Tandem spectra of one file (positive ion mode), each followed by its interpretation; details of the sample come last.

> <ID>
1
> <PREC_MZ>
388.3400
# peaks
• 57.0702:30 (C4H9+ (*CCCC))
• 71.0858:37 (C5H11+)
• 89.0596:17
• 101.0594:51 (C5H9O2+)
• 111.0436:56 (C6H7O2+)
• 129.0538:100 (C6H9O3+)
• 147.0638:72 (C6H11O4+)
• 149.0225:11
$$$$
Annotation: [M+NH4]+ of C22H42O4, probably Di(2-ethylhexyl) adipate, CCCCC(CC)COC(=O)CCCCC(=O)OCC(CC)CCCC. It comes off at 11.6 min.
Candidates for C22H42O4 [M+NH4]+, with the chance of each: 77% Di(2-ethylhexyl) adipate, CCCCC(CC)COC(=O)CCCCC(=O)OCC(CC)CCCC; 23% not listed

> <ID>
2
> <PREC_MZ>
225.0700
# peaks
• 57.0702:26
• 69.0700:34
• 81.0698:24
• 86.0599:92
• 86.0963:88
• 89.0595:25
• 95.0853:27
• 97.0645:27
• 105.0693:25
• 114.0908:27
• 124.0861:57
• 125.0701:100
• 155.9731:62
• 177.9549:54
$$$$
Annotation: By mass alone: 125.0701 C6H9N2O+, 105.0693 C8H9+, 97.0645 C6H9O+, 95.0853 C7H11+, 86.0599 C4H8NO+, 81.0698 C6H9+, 69.0700 C5H9+, 57.0702 C4H9+. Candidate ion formulas, none certain: C6H13N2O7+ 0.19. It comes off at 11.7 min.

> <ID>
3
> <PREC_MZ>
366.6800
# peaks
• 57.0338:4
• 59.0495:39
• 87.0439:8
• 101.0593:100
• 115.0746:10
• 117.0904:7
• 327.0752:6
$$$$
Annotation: By mass alone: 117.0904 C6H13O2+, 115.0746 C6H11O2+, 101.0593 C5H9O2+, 87.0439 C4H7O2+, 59.0495 C3H7O+. It comes off at 11.7 min.

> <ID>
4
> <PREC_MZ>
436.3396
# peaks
• 57.0703:11 (C4H9+)
• 71.0857:16 (C5H11+)
• 101.0595:11 (C5H9O2+)
• 149.0221:100 (C8H5O3+)
• 150.0255:11
$$$$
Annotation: [M+NH4]+ of C26H42O4; probably Diisononyl phthalate, CC(C)CCCCCCOC(=O)c1ccccc1C(=O)OCCCCCCC(C)C or a near isomer. Class: Benzene and substituted derivatives. It comes off at 11.7 min.
Candidates for C26H42O4 [M+NH4]+, with the chance of each: 40% Diisononyl phthalate, CC(C)CCCCCCOC(=O)c1ccccc1C(=O)OCCCCCCC(C)C; 6% Bis(3,5,5-trimethylhexyl) phthalate, CC(CCOC(=O)c1ccccc1C(=O)OCCC(C)CC(C)(C)C)CC(C)(C)C; 4% Dinonyl phthalate, CCCCCCCCCOC(=O)c1ccccc1C(=O)OCCCCCCCCC; 50% not listed

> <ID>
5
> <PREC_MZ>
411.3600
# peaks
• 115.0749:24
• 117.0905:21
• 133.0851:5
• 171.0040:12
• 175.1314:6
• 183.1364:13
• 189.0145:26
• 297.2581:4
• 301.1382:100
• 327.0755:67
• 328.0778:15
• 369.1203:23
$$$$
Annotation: By mass alone: 117.0905 C6H13O2+, 115.0749 C6H11O2+. It comes off at 11.8 min.

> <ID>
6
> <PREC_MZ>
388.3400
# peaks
• 57.0703:21 (C4H9+ (*CCCC))
• 71.0857:35 (C5H11+)
• 89.0595:12
• 101.0594:47 (C5H9O2+)
• 111.0434:66 (C6H7O2+)
• 129.0536:100 (C6H9O3+)
• 130.0573:5
• 133.0845:4
• 147.0640:74 (C6H11O4+)
• 149.0220:16
$$$$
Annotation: [M+NH4]+ of C22H42O4, probably Di(2-ethylhexyl) adipate, CCCCC(CC)COC(=O)CCCCC(=O)OCC(CC)CCCC. It comes off at 11.8 min.
Candidates for C22H42O4 [M+NH4]+, with the chance of each: 77% Di(2-ethylhexyl) adipate, CCCCC(CC)COC(=O)CCCCC(=O)OCC(CC)CCCC; 23% not listed

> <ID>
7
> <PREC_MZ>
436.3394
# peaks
• 57.0702:9 (C4H9+)
• 71.0856:17 (C5H11+)
• 89.0597:6
• 101.0588:5 (C5H9O2+)
• 107.9663:6
• 112.8787:4
• 149.0221:100 (C8H5O3+)
• 150.0253:16
$$$$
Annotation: [M+NH4]+ of C26H42O4; probably Diisononyl phthalate, CC(C)CCCCCCOC(=O)c1ccccc1C(=O)OCCCCCCC(C)C or a near isomer. It comes off at 12.0 min.
Candidates for C26H42O4 [M+NH4]+, with the chance of each: 40% Diisononyl phthalate, CC(C)CCCCCCOC(=O)c1ccccc1C(=O)OCCCCCCC(C)C; 6% Bis(3,5,5-trimethylhexyl) phthalate, CC(CCOC(=O)c1ccccc1C(=O)OCCC(C)CC(C)(C)C)CC(C)(C)C; 4% Dinonyl phthalate, CCCCCCCCCOC(=O)c1ccccc1C(=O)OCCCCCCCCC; 50% not listed

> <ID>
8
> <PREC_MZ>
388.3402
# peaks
• 57.0703:20 (C4H9+ (*CCCC))
• 71.0857:31 (C5H11+)
• 83.0490:5 (C5H7O+)
• 89.0595:13
• 101.0592:48 (C5H9O2+)
• 111.0436:48 (C6H7O2+)
• 112.0469:4
• 129.0537:100 (C6H9O3+)
• 130.0569:4
• 147.0639:70 (C6H11O4+)
• 149.0220:12
$$$$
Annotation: [M+NH4]+ of C22H42O4, probably Di(2-ethylhexyl) adipate, CCCCC(CC)COC(=O)CCCCC(=O)OCC(CC)CCCC. It comes off at 12.2 min.
Candidates for C22H42O4 [M+NH4]+, with the chance of each: 77% Di(2-ethylhexyl) adipate, CCCCC(CC)COC(=O)CCCCC(=O)OCC(CC)CCCC; 23% not listed

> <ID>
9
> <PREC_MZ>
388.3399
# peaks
• 57.0702:19 (C4H9+ (*CCCC))
• 71.0856:32 (C5H11+)
• 83.0489:4 (C5H7O+)
• 89.0597:13
• 101.0592:45 (C5H9O2+)
• 111.0435:44 (C6H7O2+)
• 129.0536:100 (C6H9O3+)
• 133.0850:5
• 147.0639:76 (C6H11O4+)
• 149.0220:5
• 175.0736:11
$$$$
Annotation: [M+NH4]+ of C22H42O4, probably Di(2-ethylhexyl) adipate, CCCCC(CC)COC(=O)CCCCC(=O)OCC(CC)CCCC. It comes off at 12.4 min.
Candidates for C22H42O4 [M+NH4]+, with the chance of each: 77% Di(2-ethylhexyl) adipate, CCCCC(CC)COC(=O)CCCCC(=O)OCC(CC)CCCC; 23% not listed

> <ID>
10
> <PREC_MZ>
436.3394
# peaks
• 57.0701:10 (C4H9+)
• 71.0856:21 (C5H11+)
• 92.0371:15
• 93.0359:4
• 101.0593:6 (C5H9O2+)
• 115.0744:4 (C6H11O2+)
• 123.1225:4
• 149.0222:100 (C8H5O3+)
• 314.0368:5
• 321.0483:5
$$$$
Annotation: [M+NH4]+ of C26H42O4; probably Diisononyl phthalate, CC(C)CCCCCCOC(=O)c1ccccc1C(=O)OCCCCCCC(C)C or a near isomer. It comes off at 12.4 min.
Candidates for C26H42O4 [M+NH4]+, with the chance of each: 39% Diisononyl phthalate, CC(C)CCCCCCOC(=O)c1ccccc1C(=O)OCCCCCCC(C)C; 6% Bis(3,5,5-trimethylhexyl) phthalate, CC(CCOC(=O)c1ccccc1C(=O)OCCC(C)CC(C)(C)C)CC(C)(C)C; 4% Dinonyl phthalate, CCCCCCCCCOC(=O)c1ccccc1C(=O)OCCCCCCCCC; 51% not listed

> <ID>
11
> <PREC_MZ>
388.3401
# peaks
• 57.0703:26 (C4H9+ (*CCCC))
• 71.0856:34 (C5H11+)
• 83.0486:4 (C5H7O+)
• 89.0595:8
• 101.0592:52 (C5H9O2+)
• 111.0435:57 (C6H7O2+)
• 129.0538:100 (C6H9O3+)
• 130.0573:5
• 147.0640:76 (C6H11O4+)
• 148.0663:5
• 149.0217:7
• 312.3519:4
$$$$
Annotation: [M+NH4]+ of C22H42O4, probably Di(2-ethylhexyl) adipate, CCCCC(CC)COC(=O)CCCCC(=O)OCC(CC)CCCC. It comes off at 12.5 min.
Candidates for C22H42O4 [M+NH4]+, with the chance of each: 78% Di(2-ethylhexyl) adipate, CCCCC(CC)COC(=O)CCCCC(=O)OCC(CC)CCCC; 22% not listed

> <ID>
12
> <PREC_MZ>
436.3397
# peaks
• 50.0202:4
• 57.0703:12 (C4H9+)
• 71.0858:20 (C5H11+)
• 91.0572:5
• 101.0593:8 (C5H9O2+)
• 107.9664:5
• 142.1206:5
• 149.0222:100 (C8H5O3+)
• 150.0253:5
• 167.0323:7 (C8H7O4+)
• 327.8900:5
$$$$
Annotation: Ion C26H46NO4+, likely [M+NH4]+ of C26H42O4; structure open. It comes off at 12.8 min.
Candidates for C26H42O4 [M+NH4]+, with the chance of each: 11% Dinonyl phthalate, CCCCCCCCCOC(=O)c1ccccc1C(=O)OCCCCCCCCC; 5% Octyl decyl phthalate, CCCCCCCCCCOC(=O)c1ccccc1C(=O)OCCCCCCCC; 4% 1-O-heptyl 2-O-undecyl benzene-1,2-dicarboxylate, CCCCCCCCCCCOC(=O)c1ccccc1C(=O)OCCCCCCC; 3% bis(2-ethylheptyl) benzene-1,2-dicarboxylate, CCCCCC(CC)COC(=O)c1ccccc1C(=O)OCC(CC)CCCCC; 77% not listed

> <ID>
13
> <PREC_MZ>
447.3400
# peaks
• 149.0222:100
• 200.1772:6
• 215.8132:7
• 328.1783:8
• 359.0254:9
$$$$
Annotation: Best ion formula, uncertain: C26H48NaO4+. It comes off at 12.9 min.

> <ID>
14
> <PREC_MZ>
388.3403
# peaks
• 57.0703:24 (C4H9+ (*CCCC))
• 71.0857:29 (C5H11+)
• 89.0594:13
• 101.0592:48 (C5H9O2+)
• 111.0434:47 (C6H7O2+)
• 122.0798:5
• 129.0538:100 (C6H9O3+)
• 130.0573:6
• 147.0639:72 (C6H11O4+)
• 149.0224:13
$$$$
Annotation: [M+NH4]+ of C22H42O4, probably Di(2-ethylhexyl) adipate, CCCCC(CC)COC(=O)CCCCC(=O)OCC(CC)CCCC. It comes off at 12.9 min.
Candidates for C22H42O4 [M+NH4]+, with the chance of each: 77% Di(2-ethylhexyl) adipate, CCCCC(CC)COC(=O)CCCCC(=O)OCC(CC)CCCC; 23% not listed

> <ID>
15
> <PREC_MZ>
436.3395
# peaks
• 57.0703:20 (C4H9+)
• 71.0859:31 (C5H11+)
• 74.8940:5
• 101.0599:9 (C5H9O2+)
• 117.0725:6
• 148.0154:6
• 149.0221:100 (C8H5O3+)
• 150.0259:7
• 235.8495:7
$$$$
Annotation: [M+NH4]+ of C26H42O4; probably Diisononyl phthalate, CC(C)CCCCCCOC(=O)c1ccccc1C(=O)OCCCCCCC(C)C or a near isomer. It comes off at 13.1 min.
Candidates for C26H42O4 [M+NH4]+, with the chance of each: 40% Diisononyl phthalate, CC(C)CCCCCCOC(=O)c1ccccc1C(=O)OCCCCCCC(C)C; 6% Bis(3,5,5-trimethylhexyl) phthalate, CC(CCOC(=O)c1ccccc1C(=O)OCCC(C)CC(C)(C)C)CC(C)(C)C; 4% Dinonyl phthalate, CCCCCCCCCOC(=O)c1ccccc1C(=O)OCCCCCCCCC; 50% not listed

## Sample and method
Species: Theonella swinhoei
Mass spectrometer: Q Exactive
Study design: Extracts of whole Theonella swinhoei (yellow chemotype) sponge were compared with two Entotheonella-enriched cell fractions obtained by differential centrifugation. The aim is to link the sponge's polyketides and modified peptides to the Entotheonella symbiont.
Run details: strain: yellow chemotype
Study: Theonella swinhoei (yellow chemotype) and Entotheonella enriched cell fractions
